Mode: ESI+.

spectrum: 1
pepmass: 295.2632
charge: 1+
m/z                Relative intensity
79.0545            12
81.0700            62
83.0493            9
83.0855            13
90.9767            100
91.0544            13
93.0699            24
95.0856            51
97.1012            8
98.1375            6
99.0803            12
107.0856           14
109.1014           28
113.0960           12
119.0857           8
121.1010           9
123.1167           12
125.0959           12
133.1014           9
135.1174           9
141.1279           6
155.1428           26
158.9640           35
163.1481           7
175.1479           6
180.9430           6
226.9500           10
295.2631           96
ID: The ion is C19H35O2+. It comes off at 7.2 min.
Assigned peaks: 295.2631: C19H35O2+ precursor; 163.1481: C12H19+ loss of C7H16O2; 155.1428: C10H19O+ loss of C9H16O; 141.1279: C9H17O+ loss of C10H18O; 135.1174: C10H15+ loss of C9H20O2; 133.1014: C10H13+ loss of C9H22O2; 125.0959: C8H13O+ loss of C11H22O; 123.1167: C9H15+ loss of C10H20O2; 121.1010: C9H13+ loss of C10H22O2; 119.0857: C9H11+ loss of C10H24O2; 113.0960: C7H13O+ loss of C12H22O; 109.1014: C8H13+ loss of C11H22O2; 107.0856: C8H11+ loss of C11H24O2; 99.0803: C6H11O+ loss of C13H24O; 97.1012: C7H13+ loss of C12H22O2; 95.0856: C7H11+; 93.0699: C7H9+; 91.0544: C7H7+; 83.0855: C6H11+; 83.0493: C5H7O+; 81.0700: C6H9+; 79.0545: C6H7+

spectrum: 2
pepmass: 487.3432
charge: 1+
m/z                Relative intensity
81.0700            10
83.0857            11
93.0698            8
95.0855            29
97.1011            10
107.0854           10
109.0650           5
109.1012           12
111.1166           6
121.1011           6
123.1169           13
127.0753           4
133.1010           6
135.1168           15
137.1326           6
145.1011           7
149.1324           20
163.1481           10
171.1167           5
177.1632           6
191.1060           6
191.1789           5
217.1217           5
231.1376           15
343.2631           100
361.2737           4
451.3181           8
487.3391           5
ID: Small ions: 171.1167 C13H15+, 163.1481 C12H19+, 149.1324 C11H17+, 145.1011 C11H13+, 137.1326 C10H17+, 135.1168 C10H15+, 133.1010 C10H13+, 123.1169 C9H15+, 121.1011 C9H13+, 111.1166 C8H15+, 109.1012 C8H13+, 109.0650 C7H9O+, 107.0854 C8H11+, 97.1011 C7H13+, 95.0855 C7H11+, 93.0698 C7H9+, 83.0857 C6H11+, 81.0700 C6H9+. Formula candidates: C30H47O5+ (100% of fragment height). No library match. It comes off at 7.4 min.

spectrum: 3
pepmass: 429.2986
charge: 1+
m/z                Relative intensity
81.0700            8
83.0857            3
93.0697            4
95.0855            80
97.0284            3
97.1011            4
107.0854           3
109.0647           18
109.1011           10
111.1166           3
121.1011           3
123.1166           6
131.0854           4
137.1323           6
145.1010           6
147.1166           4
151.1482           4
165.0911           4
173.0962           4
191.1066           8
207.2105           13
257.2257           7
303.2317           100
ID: [M+H]+ of C27H40O4; a weak lead is CC(C)CCCC(C)C1CCC2C(=CC(=O)OC3(C)CCC=CC3=O)C(=O)CCC21C or something close to it. It comes off at 7.6 min.
Chance of each structure: CC(C)CCCC(C)C1CCC2C(=CC(=O)OC3(C)CCC=CC3=O)C(=O)CCC21C as [M+H]+, p=40%; CC(C)CCCC(C)C1CCC2C(=CC(=O)OC3(C)CCC(O)CC3=O)C(=O)CCC21C as [M+H-H2O]+, p=5%; something else, p=55%
Assigned peaks: 303.2317: C20H31O2+ loss of C7H10O2; 257.2257: C19H29+ loss of C8H12O4; 207.2105: C15H27+; 191.1066: C12H15O2+; 145.1010: C11H13+; 137.1323: C10H17+; 123.1166: C9H15+; 109.1011: C8H13+; 109.0647: C7H9O+; 97.1011: C7H13+; 95.0855: C7H11+; 93.0697: C7H9+; 81.0700: C6H9+

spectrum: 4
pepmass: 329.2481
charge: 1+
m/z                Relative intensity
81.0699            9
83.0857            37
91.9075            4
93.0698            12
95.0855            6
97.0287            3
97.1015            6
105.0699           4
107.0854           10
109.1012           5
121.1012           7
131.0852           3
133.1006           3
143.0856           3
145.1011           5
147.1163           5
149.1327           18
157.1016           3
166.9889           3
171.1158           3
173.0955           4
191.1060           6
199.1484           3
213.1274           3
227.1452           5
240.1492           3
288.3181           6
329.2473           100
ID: Tentative composition C22H33O2+. It comes off at 7.3 min.
Assigned peaks: 329.2473: C22H33O2+ precursor; 213.1274: C15H17O+ loss of C7H16O; 199.1484: C15H19+ loss of C7H14O2; 191.1060: C12H15O2+ loss of C10H18; 173.0955: C12H13O+ loss of C10H20O; 171.1158: C13H15+ loss of C9H18O2; 157.1016: C12H13+ loss of C10H20O2; 149.1327: C11H17+ loss of C11H16O2; 147.1163: C11H15+ loss of C11H18O2; 145.1011: C11H13+ loss of C11H20O2; 143.0856: C11H11+ loss of C11H22O2; 133.1006: C10H13+ loss of C12H20O2; 131.0852: C10H11+ loss of C12H22O2; 121.1012: C9H13+; 109.1012: C8H13+; 107.0854: C8H11+; 105.0699: C8H9+; 97.1015: C7H13+; 97.0287: C5H5O2+; 95.0855: C7H11+; 93.0698: C7H9+; 83.0857: C6H11+; 81.0699: C6H9+

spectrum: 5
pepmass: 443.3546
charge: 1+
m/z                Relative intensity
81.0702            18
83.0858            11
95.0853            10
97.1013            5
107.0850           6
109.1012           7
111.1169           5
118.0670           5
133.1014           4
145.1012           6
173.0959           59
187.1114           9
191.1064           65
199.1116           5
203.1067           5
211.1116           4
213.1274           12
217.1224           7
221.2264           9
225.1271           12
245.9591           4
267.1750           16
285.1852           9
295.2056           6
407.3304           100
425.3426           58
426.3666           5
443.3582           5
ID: Neutral losses: H2O to 425.3426. Small ions: 145.1012 C11H13+, 111.1169 C8H15+, 109.1012 C8H13+, 107.0850 C8H11+, 95.0853 C7H11+, 83.0858 C6H11+, 81.0702 C6H9+. No confident formula. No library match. It comes off at 7.2 min.

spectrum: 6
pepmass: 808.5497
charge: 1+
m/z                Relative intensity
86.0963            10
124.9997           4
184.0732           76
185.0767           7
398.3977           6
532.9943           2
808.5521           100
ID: Tentative composition C45H79NO9P+. It comes off at 7.6 min.
Assigned peaks: 808.5521: C45H79NO9P+ precursor; 398.3977: C25H52NO2+; 184.0732: C5H15NO4P+; 124.9997: C2H6O4P+; 86.0963: C5H12N+

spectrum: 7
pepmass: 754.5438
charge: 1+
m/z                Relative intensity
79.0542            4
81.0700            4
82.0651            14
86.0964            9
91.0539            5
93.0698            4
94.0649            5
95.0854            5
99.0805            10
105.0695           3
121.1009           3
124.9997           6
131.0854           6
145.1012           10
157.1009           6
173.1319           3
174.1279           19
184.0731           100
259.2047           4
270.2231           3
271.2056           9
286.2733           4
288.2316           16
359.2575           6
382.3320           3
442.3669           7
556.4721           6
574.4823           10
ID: Neutral losses: C6H12O6 to 574.4823. Small ions: 174.1279 C12H16N+, 157.1009 C12H13+, 145.1012 C11H13+, 131.0854 C10H11+, 99.0805 C6H11O+, 94.0649 C6H8N+, 86.0964 C5H12N+, 82.0651 C5H8N+. Formula candidates: C40H77NNaO10+ (100% of fragment height). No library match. It comes off at 6.8 min.

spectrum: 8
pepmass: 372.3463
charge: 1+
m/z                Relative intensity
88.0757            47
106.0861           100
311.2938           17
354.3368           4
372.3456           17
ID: [M+H]+ of C22H45NO3; probably N,N-bis(2-hydroxyethyl)octadecanamide, CCCCCCCCCCCCCCCCCC(=O)N(CCO)CCO or a near isomer. It comes off at 6.9 min.
Chance of each structure for C22H45NO3 [M+H]+: N,N-bis(2-hydroxyethyl)octadecanamide, CCCCCCCCCCCCCCCCCC(=O)N(CCO)CCO, p=77%; something else, p=23%
Assigned peaks: 372.3456: C22H46NO3+ precursor; 311.2938: C20H39O2+ loss of C2H7NO; 106.0861: C4H12NO2+; 88.0757: C4H10NO+

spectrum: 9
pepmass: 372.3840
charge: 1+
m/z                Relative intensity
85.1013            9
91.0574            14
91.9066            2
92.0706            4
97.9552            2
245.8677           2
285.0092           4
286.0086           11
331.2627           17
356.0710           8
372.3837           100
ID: Small ions: 92.0706 C3H10NO2+, 85.1013 C6H13+. No confident formula. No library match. It comes off at 7.5 min.

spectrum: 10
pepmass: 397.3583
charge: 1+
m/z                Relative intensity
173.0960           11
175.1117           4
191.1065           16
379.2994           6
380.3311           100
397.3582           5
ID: Tentative composition C27H45N2+. It comes off at 7.1 min.
Assigned peaks: 397.3582: C27H45N2+ precursor; 380.3311: C27H42N+ loss of NH3

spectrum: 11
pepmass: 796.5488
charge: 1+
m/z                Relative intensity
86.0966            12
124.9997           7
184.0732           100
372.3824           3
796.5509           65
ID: C44H79NO9P+; most likely C44H78NO9P as [M+H]+. No structure assigned. It comes off at 7.1 min.
Assigned peaks: 796.5509: C44H79NO9P+ precursor; 184.0732: C5H15NO4P+; 124.9997: C2H6O4P+; 86.0966: C5H12N+

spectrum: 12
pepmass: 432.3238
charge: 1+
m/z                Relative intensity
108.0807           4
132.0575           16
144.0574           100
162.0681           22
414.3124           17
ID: Neutral losses: H2O to 414.3124. Formula candidates: C23H47NO4P+ (94% of fragment height); C24H47ClNO3+ (94% of fragment height); C25H42N3O3+ (91% of fragment height). Top candidate: [M+H]+ of C23H46NO4P. Under C23H47NO4P+: fragment formulas: 414.3124 C23H45NO3P+, 108.0807 C7H10N+. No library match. It comes off at 7.0 min.

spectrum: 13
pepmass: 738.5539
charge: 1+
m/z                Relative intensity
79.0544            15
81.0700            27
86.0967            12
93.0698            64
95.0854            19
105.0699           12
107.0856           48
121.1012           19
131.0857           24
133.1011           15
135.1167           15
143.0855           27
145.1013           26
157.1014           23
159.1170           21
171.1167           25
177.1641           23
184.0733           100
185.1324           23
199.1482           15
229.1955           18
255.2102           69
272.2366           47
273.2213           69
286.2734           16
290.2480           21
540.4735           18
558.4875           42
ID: Small ions: 171.1167 C13H15+, 159.1170 C12H15+, 157.1014 C12H13+, 145.1013 C11H13+, 143.0855 C11H11+, 135.1167 C10H15+, 133.1011 C10H13+, 131.0857 C10H11+, 121.1012 C9H13+, 107.0856 C8H11+, 105.0699 C8H9+, 95.0854 C7H11+, 93.0698 C7H9+, 86.0967 C5H12N+, 81.0700 C6H9+, 79.0544 C6H7+. No confident formula. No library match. It comes off at 7.5 min.

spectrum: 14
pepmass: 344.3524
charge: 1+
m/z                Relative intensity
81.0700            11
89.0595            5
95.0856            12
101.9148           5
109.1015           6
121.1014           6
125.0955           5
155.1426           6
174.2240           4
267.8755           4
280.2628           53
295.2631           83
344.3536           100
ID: Small ions: 121.1014 C9H13+, 109.1015 C8H13+, 95.0856 C7H11+, 89.0595 C4H9O2+, 81.0700 C6H9+. No confident formula. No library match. It comes off at 7.2 min.

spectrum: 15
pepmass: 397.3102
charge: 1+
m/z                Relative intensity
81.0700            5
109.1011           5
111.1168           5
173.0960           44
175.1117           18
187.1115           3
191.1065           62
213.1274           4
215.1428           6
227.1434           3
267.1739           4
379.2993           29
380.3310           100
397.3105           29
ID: C27H41O2+; most likely C27H40O2 as [M+H]+. No structure assigned. Likely class: Steroids and steroid derivatives. It comes off at 7.0 min.
Chance of each structure for C27H40O2 [M+H]+: CC(C)=CCCC(C)C1CCC2C3=C(CCC21C)C1(C)CCC(O)CC1=CC3=O (in silico), p=13%; something else, p=87%
Assigned peaks: 397.3105: C27H41O2+ precursor; 379.2993: C27H39O+ loss of H2O; 215.1428: C15H19O+ loss of C12H22O; 191.1065: C12H15O2+; 175.1117: C12H15O+; 173.0960: C12H13O+; 111.1168: C8H15+; 109.1011: C8H13+; 81.0700: C6H9+

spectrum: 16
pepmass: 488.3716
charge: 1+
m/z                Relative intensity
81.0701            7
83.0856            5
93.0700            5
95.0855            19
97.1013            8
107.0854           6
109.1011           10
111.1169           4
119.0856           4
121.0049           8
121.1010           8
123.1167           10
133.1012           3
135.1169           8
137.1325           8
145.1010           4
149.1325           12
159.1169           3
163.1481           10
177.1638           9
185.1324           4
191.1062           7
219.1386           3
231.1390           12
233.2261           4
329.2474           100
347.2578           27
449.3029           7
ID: Small ions: 163.1481 C12H19+, 149.1325 C11H17+, 137.1325 C10H17+, 135.1169 C10H15+, 123.1167 C9H15+, 121.1010 C9H13+, 109.1011 C8H13+, 107.0854 C8H11+, 97.1013 C7H13+, 95.0855 C7H11+, 83.0856 C6H11+, 81.0701 C6H9+. Formula candidates: C30H50NO4+ (87% of fragment height). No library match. It comes off at 6.9 min.

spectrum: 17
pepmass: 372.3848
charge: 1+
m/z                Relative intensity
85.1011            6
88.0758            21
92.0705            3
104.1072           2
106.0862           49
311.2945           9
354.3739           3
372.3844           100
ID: Formula candidates: C23H50NO2+ (82% of fragment height). Top candidate: [M+H]+ of C23H49NO2. Under C23H50NO2+: fragment formulas: 354.3739 C23H48NO+, 106.0862 C4H12NO2+, 92.0705 C3H10NO2+, 88.0758 C4H10NO+, 85.1011 C6H13+. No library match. It comes off at 6.9 min.

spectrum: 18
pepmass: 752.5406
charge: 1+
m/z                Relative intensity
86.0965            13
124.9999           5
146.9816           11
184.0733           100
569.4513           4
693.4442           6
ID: Small ions: 86.0965 C5H12N+. Formula candidates: C37H80NNaO10P+ (68% of fragment height). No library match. It comes off at 7.2 min.

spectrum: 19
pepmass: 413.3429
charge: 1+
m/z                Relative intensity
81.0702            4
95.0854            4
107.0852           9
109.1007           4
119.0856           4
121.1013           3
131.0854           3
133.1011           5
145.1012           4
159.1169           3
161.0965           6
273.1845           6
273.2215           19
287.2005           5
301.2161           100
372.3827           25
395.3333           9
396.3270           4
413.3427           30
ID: C28H45O2+; most likely C28H44O2 as [M+H]+. No structure assigned. Likely class: Steroids and steroid derivatives. It comes off at 7.1 min.
Chance of each structure for C28H44O2 [M+H]+: 1alpha-hydroxyvitamin D2, C=C1C(=CC=C2CCCC3(C)C2CCC3C(C)C=CC(C)C(C)C)CC(O)CC1O, p=47%; 25-hydroxyvitamin D2, C=C1CCC(O)CC1=CC=C1CCCC2(C)C1CCC2C(C)C=CC(C)C(C)(C)O, p=11%; zymosterol intermediate 1b, CC(C)=CCCC(C)C1CCC2C3=C(CCC21C)C1(C)CCC(O)C(C=O)C1CC3, p=4%; something else, p=38%
Assigned peaks: 413.3427: C28H45O2+ precursor; 301.2161: C20H29O2+ loss of C8H16; 287.2005: C19H27O2+ loss of C9H18; 273.2215: C19H29O+ loss of C9H16O; 273.1845: C18H25O2+ loss of C10H20; 161.0965: C11H13O+; 145.1012: C11H13+; 133.1011: C10H13+; 107.0852: C8H11+

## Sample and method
Organism or sample type: Tunicata
MS platform: 6545 Q-TOF LC/MS
Preparation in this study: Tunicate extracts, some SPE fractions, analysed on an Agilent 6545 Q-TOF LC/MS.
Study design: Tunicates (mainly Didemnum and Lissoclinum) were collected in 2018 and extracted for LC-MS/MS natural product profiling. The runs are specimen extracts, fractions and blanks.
Material: tunicate
Method: Agilent 6545 Q-TOF LC/MS
Project: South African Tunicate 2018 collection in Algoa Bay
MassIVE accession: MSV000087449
